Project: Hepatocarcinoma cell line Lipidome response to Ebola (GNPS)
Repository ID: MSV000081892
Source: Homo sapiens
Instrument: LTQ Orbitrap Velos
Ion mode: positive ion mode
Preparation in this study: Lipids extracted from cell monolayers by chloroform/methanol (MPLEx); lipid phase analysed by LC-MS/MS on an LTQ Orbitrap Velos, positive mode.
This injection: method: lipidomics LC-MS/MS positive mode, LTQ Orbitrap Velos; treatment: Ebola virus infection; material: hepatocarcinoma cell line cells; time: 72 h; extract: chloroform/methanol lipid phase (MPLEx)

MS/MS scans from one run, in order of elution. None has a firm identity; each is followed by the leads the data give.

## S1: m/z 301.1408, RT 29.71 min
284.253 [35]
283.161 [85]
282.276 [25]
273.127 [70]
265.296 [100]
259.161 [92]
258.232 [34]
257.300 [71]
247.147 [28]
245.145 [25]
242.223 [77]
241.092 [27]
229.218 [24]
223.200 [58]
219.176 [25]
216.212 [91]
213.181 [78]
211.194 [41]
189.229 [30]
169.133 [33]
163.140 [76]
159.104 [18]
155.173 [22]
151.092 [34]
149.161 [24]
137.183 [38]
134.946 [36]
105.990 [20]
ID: Best ion formula, uncertain: C16H22NaO4+. This scan alone may not settle the call. Some main peaks are unassigned, so the spectrum may be mixed.

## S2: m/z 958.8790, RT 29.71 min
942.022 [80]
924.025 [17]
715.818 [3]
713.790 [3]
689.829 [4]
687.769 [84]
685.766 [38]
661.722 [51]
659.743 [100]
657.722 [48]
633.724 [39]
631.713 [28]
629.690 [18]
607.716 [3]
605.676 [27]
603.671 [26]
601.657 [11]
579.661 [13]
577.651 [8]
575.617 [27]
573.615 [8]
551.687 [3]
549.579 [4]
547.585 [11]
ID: Best ion formula, uncertain: C61H116NO6+. This scan alone may not settle the call.

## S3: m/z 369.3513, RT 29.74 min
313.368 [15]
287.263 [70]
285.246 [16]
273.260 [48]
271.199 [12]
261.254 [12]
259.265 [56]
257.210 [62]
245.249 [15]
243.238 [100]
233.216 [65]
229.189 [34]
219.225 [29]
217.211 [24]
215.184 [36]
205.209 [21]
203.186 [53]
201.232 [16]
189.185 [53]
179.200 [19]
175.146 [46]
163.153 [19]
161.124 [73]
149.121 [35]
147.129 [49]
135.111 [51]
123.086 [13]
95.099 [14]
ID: Best ion formula, uncertain: C27H45+. This scan alone may not settle the call. Some main peaks are unassigned, so the spectrum may be mixed.

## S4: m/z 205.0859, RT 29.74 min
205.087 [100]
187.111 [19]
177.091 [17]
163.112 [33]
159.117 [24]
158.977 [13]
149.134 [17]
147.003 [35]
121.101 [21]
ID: Best ion formula, uncertain: C12H13O3+. This scan alone may not settle the call.

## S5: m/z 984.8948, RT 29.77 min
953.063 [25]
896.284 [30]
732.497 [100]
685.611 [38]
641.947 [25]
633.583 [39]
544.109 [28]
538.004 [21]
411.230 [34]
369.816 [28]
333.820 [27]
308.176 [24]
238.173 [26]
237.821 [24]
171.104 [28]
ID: The ion is C63H118NO6+.

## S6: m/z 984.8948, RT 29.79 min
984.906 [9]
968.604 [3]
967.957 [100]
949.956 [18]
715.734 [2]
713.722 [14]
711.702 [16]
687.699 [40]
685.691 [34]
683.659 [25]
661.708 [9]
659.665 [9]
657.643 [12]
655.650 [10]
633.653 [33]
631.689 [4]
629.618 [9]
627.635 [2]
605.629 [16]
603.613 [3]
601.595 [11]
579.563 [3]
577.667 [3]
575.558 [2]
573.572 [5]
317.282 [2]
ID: Best ion formula, uncertain: C63H118NO6+.

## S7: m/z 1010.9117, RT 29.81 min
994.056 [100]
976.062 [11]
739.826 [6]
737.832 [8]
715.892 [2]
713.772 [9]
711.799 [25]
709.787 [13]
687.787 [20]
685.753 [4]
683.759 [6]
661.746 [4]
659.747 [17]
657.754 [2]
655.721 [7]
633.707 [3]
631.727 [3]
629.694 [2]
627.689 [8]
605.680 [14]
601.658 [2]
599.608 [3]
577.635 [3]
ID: Best ion formula, uncertain: C65H120NO6+. Some main peaks are unassigned, so the spectrum may be mixed.

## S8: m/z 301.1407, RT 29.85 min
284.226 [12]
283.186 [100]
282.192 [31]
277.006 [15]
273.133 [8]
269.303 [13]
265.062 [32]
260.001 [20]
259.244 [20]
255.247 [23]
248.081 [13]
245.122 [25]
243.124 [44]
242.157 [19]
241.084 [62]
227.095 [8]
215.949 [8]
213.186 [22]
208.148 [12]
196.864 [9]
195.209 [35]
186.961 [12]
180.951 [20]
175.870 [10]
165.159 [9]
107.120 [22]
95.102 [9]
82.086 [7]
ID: Best ion formula, uncertain: C16H22NaO4+. This scan alone may not settle the call. Some main peaks are unassigned, so the spectrum may be mixed.

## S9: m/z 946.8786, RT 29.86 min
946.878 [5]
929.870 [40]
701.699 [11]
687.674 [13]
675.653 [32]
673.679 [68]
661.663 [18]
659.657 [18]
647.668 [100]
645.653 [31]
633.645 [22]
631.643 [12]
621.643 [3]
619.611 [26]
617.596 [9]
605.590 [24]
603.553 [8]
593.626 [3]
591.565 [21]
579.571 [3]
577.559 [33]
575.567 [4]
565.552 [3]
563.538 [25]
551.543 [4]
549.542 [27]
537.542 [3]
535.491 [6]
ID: Best ion formula, uncertain: C60H116NO6+.

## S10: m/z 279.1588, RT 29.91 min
279.156 [11]
275.003 [2]
239.118 [2]
221.118 [2]
149.024 [100] "C8H5O3+"
108.122 [2]
ID: C16H23O4+; most likely C16H22O4 as [M+H]+. No structure assigned. Estimated probability 0.77.
Possible structures for C16H22O4 [M+H]+ (probability): Diisobutyl phthalate, CC(C)COC(=O)c1ccccc1C(=O)OCC(C)C: 27% | Dibutyl phthalate, CCCCOC(=O)c1ccccc1C(=O)OCCCC: 8% | Octyl hydrogen phthalate, CCCCCCCCOC(=O)c1ccccc1C(=O)O: 7% | none of these: 58%

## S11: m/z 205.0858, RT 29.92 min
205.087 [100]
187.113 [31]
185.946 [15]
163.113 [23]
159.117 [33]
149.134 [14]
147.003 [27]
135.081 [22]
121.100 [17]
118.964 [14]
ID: Best ion formula, uncertain: C12H13O3+. This scan alone may not settle the call.

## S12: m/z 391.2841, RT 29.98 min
293.126 [3]
278.011 [3]
226.785 [3]
208.829 [4]
208.158 [3]
202.937 [3]
186.839 [3]
165.886 [3]
150.027 [44]
149.024 [100] "C8H5O3+"
123.081 [4] "C8H11O+"
117.086 [3]
113.060 [13] "C6H9O2+"
111.044 [3]
97.065 [4] "C6H9O+"
ID: [M+H]+ of C24H38O4; a weak lead is Dioctyl Phthalate, CCCCCCCCOC(=O)c1ccccc1C(=O)OCCCCCCCC or something close to it. Likely class: Benzene and substituted derivatives. Estimated probability 0.56.
Possible structures for C24H38O4 [M+H]+ (probability): Dioctyl Phthalate, CCCCCCCCOC(=O)c1ccccc1C(=O)OCCCCCCCC: 8% | Di-n-2-propylpentylphthalate, CCCC(CCC)COC(=O)c1ccccc1C(=O)OCC(CCC)CCC: 7% | Diisooctyl phthalate, CC(C)CCCCCOC(=O)c1ccccc1C(=O)OCCCCCC(C)C: 6% | none of these: 79%

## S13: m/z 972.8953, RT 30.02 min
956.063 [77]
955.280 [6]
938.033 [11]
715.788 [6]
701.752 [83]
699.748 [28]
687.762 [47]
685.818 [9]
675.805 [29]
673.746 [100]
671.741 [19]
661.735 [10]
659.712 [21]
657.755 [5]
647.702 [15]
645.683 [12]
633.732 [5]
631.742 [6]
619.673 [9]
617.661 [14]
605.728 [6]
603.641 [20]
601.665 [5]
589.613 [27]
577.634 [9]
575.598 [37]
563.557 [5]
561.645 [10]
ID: The ion is C62H118NO6+.

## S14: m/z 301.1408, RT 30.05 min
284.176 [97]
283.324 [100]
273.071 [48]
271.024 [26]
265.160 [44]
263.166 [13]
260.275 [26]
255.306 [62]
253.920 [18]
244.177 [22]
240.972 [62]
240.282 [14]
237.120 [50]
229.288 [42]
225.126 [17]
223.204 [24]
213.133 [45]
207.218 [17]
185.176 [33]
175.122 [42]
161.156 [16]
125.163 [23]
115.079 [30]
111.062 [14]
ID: The ion is C16H22NaO4+. Another ion of the same compound would help confirm this. Some main peaks are unassigned, so the spectrum may be mixed.

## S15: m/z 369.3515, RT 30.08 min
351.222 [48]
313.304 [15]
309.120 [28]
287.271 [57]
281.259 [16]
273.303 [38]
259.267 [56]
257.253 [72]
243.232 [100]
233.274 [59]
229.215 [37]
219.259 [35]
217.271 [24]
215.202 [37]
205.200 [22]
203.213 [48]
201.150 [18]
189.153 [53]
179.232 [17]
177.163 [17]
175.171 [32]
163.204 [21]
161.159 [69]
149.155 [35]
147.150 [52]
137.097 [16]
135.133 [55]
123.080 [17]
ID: The ion is C27H45+. This scan alone may not settle the call. Some main peaks are unassigned, so the spectrum may be mixed.

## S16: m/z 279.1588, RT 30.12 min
279.156 [15] "precursor"
229.036 [2]
149.024 [100] "C8H5O3+"
ID: C16H23O4+; most likely C16H22O4 as [M+H]+. No structure assigned. Likely class: Benzene and substituted derivatives. This scan alone may not settle the call. Estimated probability 0.89.
Possible structures for C16H22O4 [M+H]+ (probability): Diisobutyl phthalate, CC(C)COC(=O)c1ccccc1C(=O)OCC(C)C: 27% | Dibutyl phthalate, CCCCOC(=O)c1ccccc1C(=O)OCCCC: 7% | Octyl hydrogen phthalate, CCCCCCCCOC(=O)c1ccccc1C(=O)O: 7% | 2-Methyl butyl propyl phthalate, CCCOC(=O)c1ccccc1C(=O)OCC(C)CC: 3% | none of these: 56%

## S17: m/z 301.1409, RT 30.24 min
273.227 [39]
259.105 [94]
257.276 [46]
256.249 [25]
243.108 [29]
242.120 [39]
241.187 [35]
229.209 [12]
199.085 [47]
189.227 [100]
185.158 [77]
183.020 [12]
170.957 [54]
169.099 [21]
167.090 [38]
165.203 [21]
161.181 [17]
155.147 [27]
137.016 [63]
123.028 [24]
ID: The ion is C16H22NaO4+. Another ion of the same compound would help confirm this. Some main peaks are unassigned, so the spectrum may be mixed.

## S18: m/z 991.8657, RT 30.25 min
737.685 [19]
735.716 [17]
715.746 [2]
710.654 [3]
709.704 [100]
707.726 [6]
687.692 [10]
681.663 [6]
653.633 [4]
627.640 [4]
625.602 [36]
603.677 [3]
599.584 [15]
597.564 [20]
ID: The ion is C63H116NaO6+. This scan alone may not settle the call.

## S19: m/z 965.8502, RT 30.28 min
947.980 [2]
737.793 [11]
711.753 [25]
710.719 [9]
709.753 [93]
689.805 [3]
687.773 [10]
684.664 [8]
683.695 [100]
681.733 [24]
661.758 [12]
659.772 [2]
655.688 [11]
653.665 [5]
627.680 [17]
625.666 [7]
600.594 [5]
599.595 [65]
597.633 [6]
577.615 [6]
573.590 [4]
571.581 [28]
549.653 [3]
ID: The ion is C61H114NaO6+. This scan alone may not settle the call.
